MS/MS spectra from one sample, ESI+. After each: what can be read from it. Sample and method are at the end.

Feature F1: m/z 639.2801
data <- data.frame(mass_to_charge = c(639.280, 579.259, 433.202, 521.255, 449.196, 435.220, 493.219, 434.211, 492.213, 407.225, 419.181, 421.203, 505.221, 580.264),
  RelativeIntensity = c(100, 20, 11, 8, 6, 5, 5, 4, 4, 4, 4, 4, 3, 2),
  ann = c("C36H39N4O7+ precursor", "C34H35N4O5+ loss of C2H4O2", NA, NA, NA, NA, "C27H31N3O6+•", NA, "C27H30N3O6+ loss of C9H9NO", "C29H29NO+•", NA, NA, NA, NA))
Annotation: Tentative composition C36H39N4O7+. Confidence 0.63. Collision energy 27.5.
Possible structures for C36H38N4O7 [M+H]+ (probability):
CCC1=C(C)C2=NC1=CC1=NC3=C(C4=NC(=CC5=NC(=C2)C(C)=C5C)C(C)C4CCC(=O)OC)C(OC)(C(=O)OC)OC(=O)C3=C1C (in silico), p=0.06
C=CC1=C(C)C2=CC3=NC(=C(C)C3=CO)C=C3NC(=C(CC(=O)OC)C4=NC(=CC1=N2)C(C)=C4C(=O)OC)C(CCC(=O)OC)C3C, p=0.04
not listed, p=0.90

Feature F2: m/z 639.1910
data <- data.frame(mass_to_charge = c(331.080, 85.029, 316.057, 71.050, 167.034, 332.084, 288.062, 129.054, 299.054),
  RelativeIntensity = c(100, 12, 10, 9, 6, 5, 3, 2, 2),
  ann = c("C17H15O7+", "C4H5O2+", "C16H12O7+•", "C4H7O+", "C8H7O4+", NA, NA, NA, NA))
Annotation: Likely formula C29H34O16 ([M+H]+, ion C29H35O16+). Class: Flavonoids. Confidence 0.98. Collision energy 27.5.
Possible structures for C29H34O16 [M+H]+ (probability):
Rhamnazin 3-rutinoside, COc1cc(O)c2c(=O)c(OC3OC(COC4OC(C)C(O)C(O)C4O)C(O)C(O)C3O)c(-c3ccc(O)c(OC)c3)oc2c1, p=0.08
Ombuoside, COc1cc(O)c2c(=O)c(OC3OC(COC4OC(C)C(O)C(O)C4O)C(O)C(O)C3O)c(-c3ccc(OC)c(O)c3)oc2c1, p=0.03
not listed, p=0.89

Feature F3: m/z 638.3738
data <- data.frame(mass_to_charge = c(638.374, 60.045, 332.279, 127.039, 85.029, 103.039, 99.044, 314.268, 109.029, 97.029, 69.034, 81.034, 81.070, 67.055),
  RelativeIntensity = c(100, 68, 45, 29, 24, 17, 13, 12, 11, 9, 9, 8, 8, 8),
  ann = c("C30H56NO13+ precursor", "C2H6NO+", "C18H38NO4+", "C6H7O3+", "C4H5O2+", "C4H7O3+", "C5H7O2+", "C18H36NO3+", "C6H5O2+", "C5H5O2+", "C4H5O+", "C5H5O+", "C6H9+", "C5H7+"))
Annotation: Likely formula C30H55NO13 ([M+H]+, ion C30H56NO13+). Confidence 0.82. Collision energy 27.5.

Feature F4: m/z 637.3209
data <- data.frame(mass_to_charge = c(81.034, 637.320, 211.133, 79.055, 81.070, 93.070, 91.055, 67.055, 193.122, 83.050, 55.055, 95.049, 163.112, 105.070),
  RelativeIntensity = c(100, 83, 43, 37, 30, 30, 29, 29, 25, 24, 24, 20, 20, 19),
  ann = c("C5H5O+", "C33H49O12+ precursor", "C12H19O3+", "C6H7+", "C6H9+", "C7H9+", "C7H7+", "C5H7+", "C12H17O2+", "C5H7O+", "C4H7+", "C6H7O+", "C11H15O+", "C8H9+"))
Annotation: Tentative composition C33H49O12+. Confidence 0.56. Collision energy 27.5.

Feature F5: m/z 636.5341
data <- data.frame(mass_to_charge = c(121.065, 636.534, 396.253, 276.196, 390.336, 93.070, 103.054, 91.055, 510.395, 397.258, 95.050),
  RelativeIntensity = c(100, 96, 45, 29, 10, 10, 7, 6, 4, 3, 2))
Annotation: Candidate ion formulas, none certain: C42H70NO3+, score 0.84. Under C42H70NO3+: fragment formulas: 510.395 C33H52NO3+, 396.253 C25H34NO3+, 390.336 C25H44NO2+, 276.196 C17H26NO2+, 121.065 C8H9O+, 103.054 C8H7+, 93.070 C7H9+, 91.055 C7H7+. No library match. Collision energy 27.5.

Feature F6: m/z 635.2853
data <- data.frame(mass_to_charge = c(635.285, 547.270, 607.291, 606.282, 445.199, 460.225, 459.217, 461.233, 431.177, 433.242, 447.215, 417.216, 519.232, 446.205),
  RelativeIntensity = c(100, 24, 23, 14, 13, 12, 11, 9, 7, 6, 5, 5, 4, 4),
  ann = c("C37H39N4O6+ precursor", "C34H35N4O3+ loss of C3H4O3", "C36H39N4O5+ loss of CO", "C36H38N4O5+•", "C26H27N3O4+•", NA, NA, NA, "C29H23N2O2+", "C31H31NO+•", NA, "C23H31NO6+•", "C36H29N3O+•", NA))
Annotation: Likely formula C37H38N4O6 ([M+H]+, ion C37H39N4O6+). Confidence 0.75. Collision energy 27.5.

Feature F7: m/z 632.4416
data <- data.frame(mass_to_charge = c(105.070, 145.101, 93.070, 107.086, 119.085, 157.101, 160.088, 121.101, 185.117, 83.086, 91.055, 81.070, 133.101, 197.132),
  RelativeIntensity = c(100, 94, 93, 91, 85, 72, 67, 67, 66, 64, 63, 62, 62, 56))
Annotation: Small ions: 157.101 C12H13+, 145.101 C11H13+, 133.101 C10H13+, 121.101 C9H13+, 119.085 C9H11+, 107.086 C8H11+, 105.070 C8H9+, 93.070 C7H9+, 91.055 C7H7+, 83.086 C6H11+, 81.070 C6H9+. Candidate ion formulas, none certain: C39H58N3O4+, score 0.30. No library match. Collision energy 27.5.

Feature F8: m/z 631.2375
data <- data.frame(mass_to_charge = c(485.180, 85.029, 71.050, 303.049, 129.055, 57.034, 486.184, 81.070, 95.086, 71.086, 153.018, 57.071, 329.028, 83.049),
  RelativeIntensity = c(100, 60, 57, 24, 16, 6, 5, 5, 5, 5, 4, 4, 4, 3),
  ann = c("C26H29O9+ loss of C6H10O4", "C4H5O2+", "C4H7O+", "C15H11O7+", "C6H9O3+", "C3H5O+", NA, "C6H9+", "C7H11+", "C5H11+", "C7H5O4+", "C4H9+", NA, NA))
Annotation: Likely formula C32H38O13 ([M+H]+, ion C32H39O13+). Confidence 0.81. Collision energy 27.5.

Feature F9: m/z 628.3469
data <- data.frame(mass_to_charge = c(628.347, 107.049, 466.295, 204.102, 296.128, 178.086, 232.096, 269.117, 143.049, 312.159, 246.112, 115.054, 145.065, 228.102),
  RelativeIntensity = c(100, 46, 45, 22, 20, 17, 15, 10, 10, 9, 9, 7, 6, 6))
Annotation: Precursor loses C6H10O5 to 466.295. Candidate ion formulas, none certain: C35H50NO9+, score 0.69. Under C35H50NO9+: peaks explained: 466.295 C29H40NO4+, 312.159 C19H22NO3+, 296.128 C18H18NO3+, 269.117 C17H17O3+, 246.112 C14H16NO3+, 232.096 C13H14NO3+, 228.102 C14H14NO2+, 204.102 C12H14NO2+, 178.086 C10H12NO2+, 145.065 C10H9O+, 143.049 C10H7O+, 115.054 C9H7+, 107.049 C7H7O+. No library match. Collision energy 27.5.

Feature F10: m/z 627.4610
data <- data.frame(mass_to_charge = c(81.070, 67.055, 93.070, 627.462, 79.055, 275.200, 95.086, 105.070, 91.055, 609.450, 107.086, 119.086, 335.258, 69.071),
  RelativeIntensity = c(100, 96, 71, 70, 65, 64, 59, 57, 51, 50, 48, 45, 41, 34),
  ann = c("C6H9+", "C5H7+", "C7H9+", "C39H63O6+ precursor", "C6H7+", "C18H27O2+", "C7H11+", "C8H9+", "C7H7+", "C39H61O5+ loss of H2O", "C8H11+", "C9H11+", "C21H35O3+", "C5H9+"))
Annotation: Tentative composition C39H63O6+. Collision energy 27.5.

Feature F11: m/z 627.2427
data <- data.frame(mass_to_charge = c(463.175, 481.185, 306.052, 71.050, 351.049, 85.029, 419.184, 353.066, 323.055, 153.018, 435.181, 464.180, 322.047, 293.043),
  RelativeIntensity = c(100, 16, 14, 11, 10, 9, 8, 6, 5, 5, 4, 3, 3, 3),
  ann = c("C27H27O7+ loss of C6H12O5", "C27H29O8+ loss of C6H10O4", "C18H10O5+•", "C4H7O+", "C19H11O7+", "C4H5O2+", "C26H27O5+", "C19H13O7+", "C18H11O6+", "C7H5O4+", NA, NA, NA, NA))
Annotation: Tentative composition C33H39O12+. Confidence 0.61. Collision energy 27.5.

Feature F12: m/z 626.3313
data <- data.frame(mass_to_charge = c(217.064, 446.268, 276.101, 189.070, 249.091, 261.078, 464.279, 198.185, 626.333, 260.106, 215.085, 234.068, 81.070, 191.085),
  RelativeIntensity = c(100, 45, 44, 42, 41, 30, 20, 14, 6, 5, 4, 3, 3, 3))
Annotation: Precursor loses C6H10O5 to 464.279, C6H12O6 to 446.268. Candidate ion formulas, none certain: C35H48NO9+, score 0.64. Under C35H48NO9+: peaks explained: 464.279 C29H38NO4+, 446.268 C29H36NO3+, 276.101 C18H14NO2+, 260.106 C18H14NO+, 249.091 C17H13O2+, 217.064 C16H9O+, 198.185 C12H24NO+, 189.070 C15H9+. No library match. Collision energy 27.5.

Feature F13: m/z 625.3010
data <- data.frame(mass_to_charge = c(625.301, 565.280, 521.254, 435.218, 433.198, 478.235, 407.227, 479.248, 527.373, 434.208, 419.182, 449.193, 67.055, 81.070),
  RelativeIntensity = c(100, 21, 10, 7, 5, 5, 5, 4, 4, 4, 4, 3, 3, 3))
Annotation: Precursor loses C2H4O2 to 565.280. Small ions: 81.070 C6H9+, 67.055 C5H7+. No formula scored well. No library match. Collision energy 27.5.

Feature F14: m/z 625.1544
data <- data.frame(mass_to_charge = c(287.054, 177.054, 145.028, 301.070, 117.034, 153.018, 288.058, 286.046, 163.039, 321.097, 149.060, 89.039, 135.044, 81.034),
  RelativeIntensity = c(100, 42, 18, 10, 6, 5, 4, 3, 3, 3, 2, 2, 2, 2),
  ann = c("C15H11O6+", "C10H9O3+", "C9H5O2+", "C16H13O6+", "C8H5O+", "C7H5O4+", NA, NA, NA, NA, NA, NA, NA, NA))
Annotation: [M+H]+ of C31H28O14; a weak lead is COc1cc(C=CC(=O)OCC2OC(Oc3cc(O)c4c(=O)cc(-c5ccc(O)c(O)c5)oc4c3)C(O)C(O)C2O)ccc1O or something close to it. Class: Flavonoids. Confidence 0.52. Collision energy 27.5.
Possible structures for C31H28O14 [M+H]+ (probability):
COc1cc(C=CC(=O)OCC2OC(Oc3cc(O)c4c(=O)cc(-c5ccc(O)c(O)c5)oc4c3)C(O)C(O)C2O)ccc1O, p=0.11
not listed, p=0.89

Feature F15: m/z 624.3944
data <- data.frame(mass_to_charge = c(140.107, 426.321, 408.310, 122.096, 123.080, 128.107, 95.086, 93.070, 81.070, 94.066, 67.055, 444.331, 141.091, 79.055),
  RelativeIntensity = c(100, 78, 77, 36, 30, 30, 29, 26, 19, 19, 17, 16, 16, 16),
  ann = c("C8H14NO+", "C24H44NO5+ loss of C6H14O7", NA, "C8H12N+", "C8H11O+", "C7H14NO+", "C7H11+", "C7H9+", "C6H9+", "C6H8N+", "C5H7+", "C24H46NO6+ loss of C6H12O6", "C8H13O2+", "C6H7+"))
Annotation: Tentative composition C30H58NO12+. Confidence 0.78. Collision energy 27.5.

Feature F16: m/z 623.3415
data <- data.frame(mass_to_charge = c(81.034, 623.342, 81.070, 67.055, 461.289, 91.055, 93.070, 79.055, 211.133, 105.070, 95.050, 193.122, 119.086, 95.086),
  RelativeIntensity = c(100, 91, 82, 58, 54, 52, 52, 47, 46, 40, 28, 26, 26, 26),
  ann = c("C5H5O+", "C33H51O11+ precursor", "C6H9+", "C5H7+", "C27H41O6+ loss of C6H10O5", "C7H7+", "C7H9+", "C6H7+", "C12H19O3+", "C8H9+", "C6H7O+", "C12H17O2+", "C9H11+", "C7H11+"))
Annotation: Tentative composition C33H51O11+. Confidence 0.56. Collision energy 27.5.

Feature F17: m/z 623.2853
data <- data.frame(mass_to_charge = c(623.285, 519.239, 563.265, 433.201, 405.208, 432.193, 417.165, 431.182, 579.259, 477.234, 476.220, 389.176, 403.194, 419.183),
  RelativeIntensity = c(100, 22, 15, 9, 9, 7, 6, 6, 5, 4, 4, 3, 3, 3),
  ann = c("C36H39N4O6+ precursor", "C32H31N4O3+ loss of C4H8O3", "C34H35N4O4+ loss of C2H4O2", "C27H29O5+ loss of C9H10N4O", NA, "C25H26N3O4+ loss of C11H13NO2", "C33H21+", NA, "C34H35N4O5+ loss of C2H4O", "C35H29N2+ loss of CH10N2O6", NA, NA, "C29H25NO+•", "C24H25N3O4+•"))
Annotation: Tentative composition C36H39N4O6+. Confidence 0.51. Collision energy 27.5.

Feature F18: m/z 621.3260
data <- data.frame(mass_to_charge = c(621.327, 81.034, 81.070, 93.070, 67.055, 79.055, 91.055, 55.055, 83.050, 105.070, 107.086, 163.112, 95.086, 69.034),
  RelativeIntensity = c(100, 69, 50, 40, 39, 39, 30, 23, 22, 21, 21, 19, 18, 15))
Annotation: Candidate ion formulas, none certain: C33H49O11+, score 0.67. If right, neutral C33H48O11, [M+H]+. Under C33H49O11+: fragments: 163.112 C11H15O+, 107.086 C8H11+, 105.070 C8H9+, 95.086 C7H11+, 93.070 C7H9+, 91.055 C7H7+, 83.050 C5H7O+, 81.070 C6H9+, 81.034 C5H5O+, 79.055 C6H7+, 69.034 C4H5O+, 67.055 C5H7+, 55.055 C4H7+. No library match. Collision energy 27.5.

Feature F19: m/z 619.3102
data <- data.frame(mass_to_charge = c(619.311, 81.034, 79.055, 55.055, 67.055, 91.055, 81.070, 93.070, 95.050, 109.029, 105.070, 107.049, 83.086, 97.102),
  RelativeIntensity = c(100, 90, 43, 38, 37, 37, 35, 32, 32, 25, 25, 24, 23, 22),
  ann = c("C33H47O11+ precursor", "C5H5O+", "C6H7+", "C4H7+", "C5H7+", "C7H7+", "C6H9+", "C7H9+", "C6H7O+", "C6H5O2+", "C8H9+", "C7H7O+", "C6H11+", "C7H13+"))
Annotation: Tentative composition C33H47O11+. Confidence 0.81. Collision energy 27.5.

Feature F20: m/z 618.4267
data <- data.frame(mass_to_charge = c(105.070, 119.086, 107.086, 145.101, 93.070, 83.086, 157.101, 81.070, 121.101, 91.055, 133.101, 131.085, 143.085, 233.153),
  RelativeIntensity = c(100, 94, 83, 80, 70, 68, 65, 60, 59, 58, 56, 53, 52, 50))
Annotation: Small ions: 157.101 C12H13+, 145.101 C11H13+, 143.085 C11H11+, 133.101 C10H13+, 131.085 C10H11+, 121.101 C9H13+, 119.086 C9H11+, 107.086 C8H11+, 105.070 C8H9+, 93.070 C7H9+, 91.055 C7H7+, 83.086 C6H11+, 81.070 C6H9+. No formula scored well. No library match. Collision energy 27.5.

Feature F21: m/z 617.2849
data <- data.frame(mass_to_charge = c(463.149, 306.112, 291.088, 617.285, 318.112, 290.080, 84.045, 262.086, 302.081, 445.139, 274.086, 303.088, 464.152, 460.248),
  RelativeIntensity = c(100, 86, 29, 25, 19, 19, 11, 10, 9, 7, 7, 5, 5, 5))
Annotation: Small ions: 84.045 C4H6NO+. Candidate ion formulas, none certain: C35H41N2O8+, score 0.17. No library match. Collision energy 27.5.

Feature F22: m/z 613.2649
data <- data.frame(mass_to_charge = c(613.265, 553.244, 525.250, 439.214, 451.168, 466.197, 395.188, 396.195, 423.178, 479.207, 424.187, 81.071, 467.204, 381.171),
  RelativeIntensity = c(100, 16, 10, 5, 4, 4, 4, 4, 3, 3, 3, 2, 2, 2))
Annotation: Precursor loses C2H4O2 to 553.244. Small ions: 81.071 C6H9+. No formula scored well. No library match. Collision energy 27.5.

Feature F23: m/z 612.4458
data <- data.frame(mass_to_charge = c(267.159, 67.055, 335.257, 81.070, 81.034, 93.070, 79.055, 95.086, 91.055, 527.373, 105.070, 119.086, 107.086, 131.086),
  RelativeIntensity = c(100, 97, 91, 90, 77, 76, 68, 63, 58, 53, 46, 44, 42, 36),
  ann = c("C15H23O4+", "C5H7+", "C21H35O3+", "C6H9+", "C5H5O+", "C7H9+", "C6H7+", "C7H11+", "C7H7+", "C33H51O5+ loss of CH11NO3", "C8H9+", "C9H11+", "C8H11+", "C10H11+"))
Annotation: Likely formula C34H58O8 ([M+NH4]+, ion C34H62NO8+). Confidence 0.81. Collision energy 27.5.

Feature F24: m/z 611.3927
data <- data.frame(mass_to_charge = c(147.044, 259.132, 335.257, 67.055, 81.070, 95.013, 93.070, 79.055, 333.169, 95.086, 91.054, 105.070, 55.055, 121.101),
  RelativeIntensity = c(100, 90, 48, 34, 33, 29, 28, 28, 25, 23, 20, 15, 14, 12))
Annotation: Candidate ion formulas, none certain: C37H55O7+, score 0.87; C35H56NaO7+, score 0.09. If right, neutral C37H54O7, [M+H]+. Under C37H55O7+: assigned ions: 335.257 C21H35O3+, 333.169 C19H25O5+, 259.132 C16H19O3+, 147.044 C9H7O2+, 121.101 C9H13+, 105.070 C8H9+, 95.086 C7H11+, 95.013 C5H3O2+, 93.070 C7H9+, 91.054 C7H7+, 81.070 C6H9+, 79.055 C6H7+, 67.055 C5H7+, 55.055 C4H7+. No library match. Collision energy 27.5.

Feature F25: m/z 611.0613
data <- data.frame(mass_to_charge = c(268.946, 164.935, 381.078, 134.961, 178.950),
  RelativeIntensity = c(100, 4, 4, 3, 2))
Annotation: Reads as inorganic or metal-containing ion. Confidence 0.80. Collision energy 27.5.

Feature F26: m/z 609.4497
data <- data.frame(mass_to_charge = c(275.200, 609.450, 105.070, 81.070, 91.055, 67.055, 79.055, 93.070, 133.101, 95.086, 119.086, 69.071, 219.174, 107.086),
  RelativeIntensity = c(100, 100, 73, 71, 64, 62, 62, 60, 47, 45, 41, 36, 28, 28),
  ann = c("C18H27O2+", "C39H61O5+ precursor", "C8H9+", "C6H9+", "C7H7+", "C5H7+", "C6H7+", "C7H9+", "C10H13+", "C7H11+", "C9H11+", "C5H9+", "C15H23O+", "C8H11+"))
Annotation: Tentative composition C39H61O5+. Collision energy 27.5.

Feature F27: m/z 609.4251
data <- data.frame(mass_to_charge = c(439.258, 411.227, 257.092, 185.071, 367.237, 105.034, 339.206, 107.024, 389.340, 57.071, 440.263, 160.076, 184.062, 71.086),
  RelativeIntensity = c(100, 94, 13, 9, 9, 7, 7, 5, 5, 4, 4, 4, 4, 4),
  ann = c("C26H35N2O4+ loss of C11H22O", "C24H31N2O4+ loss of C13H26O", "C14H13N2O3+", "C11H9N2O+", "C23H31N2O2+", "C7H5O+", "C21H27N2O2+", "C5H3N2O+", "C26H45O2+", "C4H9+", NA, NA, NA, NA))
Annotation: Tentative composition C37H57N2O5+. Confidence 0.81. Collision energy 27.5.
Possible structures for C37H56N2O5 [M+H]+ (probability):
C=C(CCCCCCCCCCC)OCCC1CC2CN3CCc4c([nH]c5cc(OC)c(OC)cc45)C(C(=O)OCC)(C2)C13, p=0.14
not listed, p=0.86

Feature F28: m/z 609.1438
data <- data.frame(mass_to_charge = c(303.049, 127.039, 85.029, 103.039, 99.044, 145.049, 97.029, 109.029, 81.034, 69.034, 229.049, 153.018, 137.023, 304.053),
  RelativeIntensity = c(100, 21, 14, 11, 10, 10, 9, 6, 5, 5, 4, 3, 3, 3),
  ann = c("C15H11O7+", "C6H7O3+", "C4H5O2+", "C4H7O3+", "C5H7O2+", "C6H9O4+", "C5H5O2+", "C6H5O2+", "C5H5O+", "C4H5O+", NA, NA, NA, NA))
Annotation: [M+H]+ of C27H28O16; a weak lead is CC(O)(CC(=O)O)CC(=O)OCC1OC(Oc2c(-c3ccc(O)c(O)c3)oc3cc(O)cc(O)c3c2=O)C(O)C(O)C1O or something close to it. Confidence 0.52. Collision energy 27.5.
Possible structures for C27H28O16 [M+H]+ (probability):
CC(O)(CC(=O)O)CC(=O)OCC1OC(Oc2c(-c3ccc(O)c(O)c3)oc3cc(O)cc(O)c3c2=O)C(O)C(O)C1O, p=0.34
not listed, p=0.66

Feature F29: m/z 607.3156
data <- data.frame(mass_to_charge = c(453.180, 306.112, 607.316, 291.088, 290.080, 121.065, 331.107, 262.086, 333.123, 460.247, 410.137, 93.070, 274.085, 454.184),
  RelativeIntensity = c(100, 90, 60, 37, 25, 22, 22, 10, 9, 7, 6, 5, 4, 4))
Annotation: Small ions: 121.065 C8H9O+, 93.070 C7H9+. Candidate ion formulas, none certain: C30H47N4O7S+, score 0.20. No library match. Collision energy 27.5.

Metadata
Organism listed for the study: Houttuynia cordata
MS platform: Q Exactive
Study: Reference metabolome of Houttuynia cordata, several tissues, redundant spectra removed
